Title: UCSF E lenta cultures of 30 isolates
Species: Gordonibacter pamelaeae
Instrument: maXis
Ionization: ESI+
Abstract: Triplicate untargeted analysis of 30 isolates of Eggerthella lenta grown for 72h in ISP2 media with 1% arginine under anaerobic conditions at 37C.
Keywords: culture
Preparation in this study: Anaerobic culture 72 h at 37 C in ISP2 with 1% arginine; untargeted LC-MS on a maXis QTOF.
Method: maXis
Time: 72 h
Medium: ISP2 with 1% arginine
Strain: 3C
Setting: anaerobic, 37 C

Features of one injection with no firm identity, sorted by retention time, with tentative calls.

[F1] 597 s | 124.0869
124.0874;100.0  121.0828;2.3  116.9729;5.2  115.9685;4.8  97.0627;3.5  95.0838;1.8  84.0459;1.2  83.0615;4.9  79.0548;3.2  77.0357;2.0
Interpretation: Ion formula C6H10N3+; adduct and structure open. A better scan would help confirm this.

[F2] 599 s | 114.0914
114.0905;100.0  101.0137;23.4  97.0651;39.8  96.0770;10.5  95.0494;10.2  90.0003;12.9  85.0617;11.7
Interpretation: Ion formula C6H12NO+; adduct and structure open.

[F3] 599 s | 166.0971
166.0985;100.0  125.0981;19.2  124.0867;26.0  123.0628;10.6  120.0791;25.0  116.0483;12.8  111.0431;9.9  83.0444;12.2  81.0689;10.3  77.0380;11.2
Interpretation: Tentative composition C8H12N3O+. A better scan would help confirm this.

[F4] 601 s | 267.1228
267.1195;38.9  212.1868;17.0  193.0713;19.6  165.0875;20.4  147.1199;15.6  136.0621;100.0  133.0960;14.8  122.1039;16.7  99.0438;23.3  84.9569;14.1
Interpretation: Unknown.

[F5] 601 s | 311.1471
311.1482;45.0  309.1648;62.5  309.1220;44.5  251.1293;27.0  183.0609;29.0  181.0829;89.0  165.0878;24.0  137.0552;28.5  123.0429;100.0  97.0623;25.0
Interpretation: Tentative composition C14H24NaO6+. This spectrum alone may not be enough to confirm it.
